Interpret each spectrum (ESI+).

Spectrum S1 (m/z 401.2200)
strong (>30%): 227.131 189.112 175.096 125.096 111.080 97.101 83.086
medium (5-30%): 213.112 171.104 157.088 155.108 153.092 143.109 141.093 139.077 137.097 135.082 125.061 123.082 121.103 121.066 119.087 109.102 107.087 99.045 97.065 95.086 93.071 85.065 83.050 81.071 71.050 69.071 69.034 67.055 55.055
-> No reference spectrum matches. No formula scored well. By mass alone: 155.108 C9H15O2+, 137.097 C9H13O+, 123.082 C8H11O+, 121.103 C9H13+, 109.102 C8H13+, 107.087 C8H11+, 97.101 C7H13+, 95.086 C7H11+, 93.071 C7H9+, 83.086 C6H11+, 81.071 C6H9+, 69.071 C5H9+, 67.055 C5H7+, 55.055 C4H7+. RT 4.6 min.

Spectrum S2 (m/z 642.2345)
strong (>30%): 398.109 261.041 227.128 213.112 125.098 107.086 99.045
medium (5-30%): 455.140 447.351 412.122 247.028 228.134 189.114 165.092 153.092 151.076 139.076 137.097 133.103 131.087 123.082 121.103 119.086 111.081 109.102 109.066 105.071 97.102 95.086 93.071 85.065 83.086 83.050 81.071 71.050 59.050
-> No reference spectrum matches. Candidate ion formulas, none certain: C36H36NO10+ 0.11. By mass alone: 131.087 C10H11+, 125.098 C8H13O+, 123.082 C8H11O+, 121.103 C9H13+, 119.086 C9H11+, 111.081 C7H11O+, 109.102 C8H13+, 107.086 C8H11+, 105.071 C8H9+, 97.102 C7H13+, 95.086 C7H11+, 93.071 C7H9+, 83.086 C6H11+, 81.071 C6H9+, 59.050 C3H7O+. RT 4.7 min.

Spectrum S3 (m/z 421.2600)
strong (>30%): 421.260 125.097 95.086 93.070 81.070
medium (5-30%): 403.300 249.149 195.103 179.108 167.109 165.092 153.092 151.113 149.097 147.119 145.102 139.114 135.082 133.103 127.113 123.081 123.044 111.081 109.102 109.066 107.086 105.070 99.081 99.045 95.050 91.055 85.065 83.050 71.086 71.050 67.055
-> Ion formula probably C24H37O6+. RT 4.6 min.
Peak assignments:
- m/z 67.055 C5H7+
- m/z 71.050 C4H7O+
- m/z 71.086 C5H11+
- m/z 81.070 C6H9+
- m/z 83.050 C5H7O+
- m/z 85.065 C5H9O+
- m/z 91.055 C7H7+
- m/z 93.070 C7H9+
- m/z 95.050 C6H7O+
- m/z 95.086 C7H11+
- m/z 99.045 C5H7O2+
- m/z 99.081 C6H11O+
- m/z 105.070 C8H9+
- m/z 107.086 C8H11+
- m/z 109.066 C7H9O+
- m/z 109.102 C8H13+
- m/z 111.081 C7H11O+
- m/z 123.044 C7H7O2+
- m/z 123.081 C8H11O+
- m/z 125.097 C8H13O+
- m/z 127.113 C8H15O+
- m/z 135.082 C9H11O+
- m/z 145.102 C11H13+
- m/z 149.097 C10H13O+
- m/z 153.092 C9H13O2+
- m/z 165.092 C10H13O2+
- m/z 179.108 C11H15O2+
- m/z 195.103 C11H15O3+
- m/z 249.149 C15H21O3+ (C9H16O3 lost)
- m/z 421.260 C24H37O6+ precursor

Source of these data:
Sample origin: Homo sapiens
MS platform: Q Exactive
Preparation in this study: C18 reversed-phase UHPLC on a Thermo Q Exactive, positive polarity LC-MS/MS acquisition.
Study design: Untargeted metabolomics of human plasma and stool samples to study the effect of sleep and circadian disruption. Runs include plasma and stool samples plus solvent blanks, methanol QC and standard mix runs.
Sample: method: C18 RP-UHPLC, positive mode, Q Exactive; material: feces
Project: ONR HumanStudy
